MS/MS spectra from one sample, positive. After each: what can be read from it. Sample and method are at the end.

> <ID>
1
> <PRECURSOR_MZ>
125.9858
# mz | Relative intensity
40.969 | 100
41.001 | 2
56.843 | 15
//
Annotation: Reads as inorganic or metal-containing ion. This scan alone may not settle the call. Eluted at 74 s.

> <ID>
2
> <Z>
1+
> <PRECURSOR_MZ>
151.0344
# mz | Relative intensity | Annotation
56.964 | 6 | 
66.018 | 92 | 
66.062 | 2 | 
66.893 | 1 | 
67.019 | 6 | 
67.091 | 1 | 
68.982 | 45 | 
69.932 | 4 | 
82.012 | 2 | 
109.959 | 1 | 
110.008 | 100 | CH4NO5+ (C2H3N lost)
122.946 | 3 | 
122.968 | 3 | 
//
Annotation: Best ion formula, uncertain: C3H7N2O5+. Another ion of the same compound would help confirm this. Eluted at 83 s.

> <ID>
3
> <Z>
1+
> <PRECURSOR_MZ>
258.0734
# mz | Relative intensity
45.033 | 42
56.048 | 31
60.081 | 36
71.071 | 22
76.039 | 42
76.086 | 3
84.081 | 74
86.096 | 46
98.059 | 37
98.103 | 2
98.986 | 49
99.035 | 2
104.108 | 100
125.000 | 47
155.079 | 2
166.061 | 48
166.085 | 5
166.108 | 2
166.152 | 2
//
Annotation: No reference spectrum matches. No formula scored well. Small ions: 104.108 C5H14NO+, 86.096 C5H12N+, 84.081 C5H10N+, 76.039 C2H6NO2+, 60.081 C3H10N+, 45.033 C2H5O+. Eluted at 90 s.

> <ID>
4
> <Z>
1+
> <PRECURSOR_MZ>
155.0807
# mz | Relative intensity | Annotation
43.053 | 2 | 
55.054 | 5 | C4H7+
58.029 | 3 | 
69.950 | 2 | 
70.065 | 100 | C4H8N+ (C3H3NO2 lost)
70.096 | 3 | 
82.065 | 15 | C5H8N+ (C2H3NO2 lost)
83.024 | 5 | C3H3N2O+ (C4H8O lost)
91.871 | 1 | 
98.059 | 6 | C5H8NO+ (C2H3NO lost)
99.092 | 3 | 
99.123 | 2 | 
100.075 | 4 | C5H10NO+ (C2HNO lost)
110.976 | 2 | 
113.940 | 1 | 
127.086 | 12 | C6H11N2O+ (CO lost)
138.055 | 3 | 
155.082 | 17 | C7H11N2O2+ precursor
//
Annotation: [M+H]+ of C7H10N2O2; probably Cyclo-prolylglycine, O=C1NCC(=O)N2CCCC12 or a near isomer. Eluted at 129 s.
Structure candidates for C7H10N2O2 [M+H]+, most likely first: Cyclo-prolylglycine, O=C1NCC(=O)N2CCCC12 (0.87); not listed (0.13)

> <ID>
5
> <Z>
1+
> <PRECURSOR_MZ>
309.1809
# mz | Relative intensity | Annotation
60.080 | 4 | C3H10N+
77.039 | 8 | C6H5+
86.060 | 62 | C4H8NO+
91.054 | 35 | C7H7+
95.048 | 65 | C6H7O+
103.053 | 16 | C8H7+
107.049 | 10 | C7H7O+
119.049 | 99 | C8H7O+
123.044 | 100 | C7H7O2+
131.049 | 5 | C9H7O+
134.060 | 9 | C8H8NO+
136.075 | 10 | C8H10NO+
137.060 | 6 | C8H9O2+
144.044 | 28 | C9H6NO+
147.044 | 41 | C9H7O2+
147.079 | 5 | 
148.076 | 4 | 
158.060 | 6 | C10H8NO+
162.055 | 14 | C9H8NO2+
165.054 | 7 | C9H9O3+
186.091 | 38 | 
204.102 | 44 | C12H14NO2+
//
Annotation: Likely formula C16H25N2O4 ([M]+, ion C16H25N2O4+). This scan alone may not settle the call. Eluted at 131 s.
Structure candidates for C16H25N2O4 [M]+, most likely first: C[N+](C)(C)CCCC(=O)NC(Cc1ccc(O)cc1)C(=O)O (in silico) (0.21); not listed (0.79)

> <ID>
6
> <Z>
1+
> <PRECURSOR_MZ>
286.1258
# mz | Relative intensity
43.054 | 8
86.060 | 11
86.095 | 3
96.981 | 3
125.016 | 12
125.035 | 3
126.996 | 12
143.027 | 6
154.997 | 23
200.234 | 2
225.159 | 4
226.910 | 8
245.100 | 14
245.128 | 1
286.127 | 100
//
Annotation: The ion is C11H21NNaO6+. Another ion of the same compound would help confirm this. Eluted at 140 s.

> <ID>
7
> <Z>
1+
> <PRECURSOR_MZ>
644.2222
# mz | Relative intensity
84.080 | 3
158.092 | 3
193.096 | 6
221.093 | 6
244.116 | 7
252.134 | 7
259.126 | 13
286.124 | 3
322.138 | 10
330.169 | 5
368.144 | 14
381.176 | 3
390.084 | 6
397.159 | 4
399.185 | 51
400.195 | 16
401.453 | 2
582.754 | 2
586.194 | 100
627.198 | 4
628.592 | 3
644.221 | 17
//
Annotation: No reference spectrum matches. No formula scored well. Eluted at 145 s.

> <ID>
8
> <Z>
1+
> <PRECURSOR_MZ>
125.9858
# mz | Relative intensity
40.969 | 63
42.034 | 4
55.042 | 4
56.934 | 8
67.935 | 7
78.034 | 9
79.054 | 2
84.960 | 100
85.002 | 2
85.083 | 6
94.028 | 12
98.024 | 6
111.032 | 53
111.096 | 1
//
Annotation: Reads as inorganic or metal-containing ion. Eluted at 146 s.

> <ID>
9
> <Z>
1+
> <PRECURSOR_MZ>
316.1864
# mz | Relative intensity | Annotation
41.039 | 17 | C3H5+
43.017 | 3 | 
43.053 | 4 | 
55.018 | 8 | C3H3O+
56.964 | 7 | 
60.044 | 3 | 
68.997 | 3 | 
69.070 | 52 | C5H9+
70.063 | 6 | 
71.012 | 20 | C3H3O2+
72.081 | 100 | C4H10N+
84.079 | 4 | 
86.022 | 6 | 
86.095 | 10 | C5H12N+
88.037 | 3 | 
89.023 | 12 | C3H5O3+
99.092 | 2 | 
126.092 | 1 | 
132.029 | 16 | C4H6NO4+
154.087 | 6 | 
172.097 | 3 | 
202.888 | 3 | 
//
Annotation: Likely formula C14H25N3O5 ([M+H]+, ion C14H26N3O5+). Likely class: Carboxylic acids and derivatives. Eluted at 151 s.
Structure candidates for C14H25N3O5 [M+H]+, most likely first: CC(C)CC(NC(=O)C1OC1C(=O)O)C(=O)NCCCCN (0.44); CCC(C)C(NC(=O)C1OC1C(=O)O)C(=O)NCCCCN (0.26); not listed (0.30)

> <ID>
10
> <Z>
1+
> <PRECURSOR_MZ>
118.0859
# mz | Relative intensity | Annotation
58.065 | 100 | C3H8N+ (C2H4O2 lost)
58.094 | 3 | 
62.982 | 30 | 
63.940 | 5 | 
//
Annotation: The ion is C5H12NO2+. May be an in-source fragment. Eluted at 159 s.

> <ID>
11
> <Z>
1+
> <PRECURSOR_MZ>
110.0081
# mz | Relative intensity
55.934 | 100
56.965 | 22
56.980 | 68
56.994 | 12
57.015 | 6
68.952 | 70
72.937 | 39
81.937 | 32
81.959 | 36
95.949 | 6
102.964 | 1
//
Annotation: Reads as inorganic or metal-containing ion. Eluted at 160 s.

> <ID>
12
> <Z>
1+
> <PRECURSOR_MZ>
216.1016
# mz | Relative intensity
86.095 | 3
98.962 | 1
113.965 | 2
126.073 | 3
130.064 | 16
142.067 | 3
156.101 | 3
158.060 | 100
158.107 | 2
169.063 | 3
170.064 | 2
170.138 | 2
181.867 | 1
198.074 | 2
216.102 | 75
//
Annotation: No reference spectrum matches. Formula candidates: C13H14NO2+ (49% of fragment height). The first would be C13H13NO2 as [M+H]+. If C13H14NO2+: assigned ions: 158.060 C10H8NO+, 130.064 C9H8N+. Eluted at 168 s.

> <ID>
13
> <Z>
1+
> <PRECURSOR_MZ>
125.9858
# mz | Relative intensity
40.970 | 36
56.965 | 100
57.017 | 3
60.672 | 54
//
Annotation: Reads as inorganic or metal-containing ion. This scan alone may not settle the call. Eluted at 188 s.

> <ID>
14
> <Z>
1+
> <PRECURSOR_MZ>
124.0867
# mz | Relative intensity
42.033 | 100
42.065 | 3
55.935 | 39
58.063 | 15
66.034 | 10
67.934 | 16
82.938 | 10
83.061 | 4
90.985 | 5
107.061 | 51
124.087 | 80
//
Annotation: The ion is C6H10N3+. This scan alone may not settle the call. Eluted at 191 s.

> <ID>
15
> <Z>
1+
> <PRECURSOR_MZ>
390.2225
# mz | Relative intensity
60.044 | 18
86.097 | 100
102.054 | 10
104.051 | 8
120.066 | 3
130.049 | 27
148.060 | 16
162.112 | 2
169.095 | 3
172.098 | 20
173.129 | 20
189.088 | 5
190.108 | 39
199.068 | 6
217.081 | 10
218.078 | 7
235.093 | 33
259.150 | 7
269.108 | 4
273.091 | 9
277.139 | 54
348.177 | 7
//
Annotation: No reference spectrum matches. Formula candidates: C17H32N3O7+ (66% of fragment height). Small ions: 130.049 C5H8NO3+, 102.054 C4H8NO2+, 86.097 C5H12N+, 60.044 C2H6NO+. Eluted at 220 s.

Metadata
Species: Aspergillus section Flavi
Mass spectrometer: Agilent Quadrupole Time-of-Flight LC/MS
Material: agar culture plugs
Extract: isopropanol:ethyl acetate (1:3) with 1% formic acid
Medium: Czapek yeast agar (CYA)
Time: 7 days
Title: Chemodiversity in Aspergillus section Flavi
